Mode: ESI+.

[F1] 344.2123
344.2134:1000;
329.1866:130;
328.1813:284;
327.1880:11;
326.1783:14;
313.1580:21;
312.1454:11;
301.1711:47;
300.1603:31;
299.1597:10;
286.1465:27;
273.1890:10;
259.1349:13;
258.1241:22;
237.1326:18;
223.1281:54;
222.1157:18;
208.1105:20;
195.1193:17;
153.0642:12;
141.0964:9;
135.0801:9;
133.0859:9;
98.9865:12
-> Ion C23H26N3+, likely [M+H]+ of C23H25N3; structure open. RT 4.6 min.
Candidates for C23H25N3 [M+H]+, with the chance of each: 46% Methyl violet 2B free base, CN(C)c1ccc(C(=C2C=CC(=N)C=C2)c2ccc(N(C)C)cc2)cc1 | 3% CN(C)c1ccc(C(=Cc2ccccn2)c2ccc(N(C)C)cc2)cc1 | 51% something else
Annotated peaks: 208.1105: C15H14N+ | 301.1711: C21H21N2+ loss of C2H5N | 328.1813: C22H22N3+ loss of CH4 | 344.2134: C23H26N3+ precursor

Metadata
Source given for the study: unidentified soil organisms
Acquired on: TripleTOF 5600
Material: soil
Method: positive mode, TripleTOF 5600
Project: Nitrogen deposition soil samples
Repository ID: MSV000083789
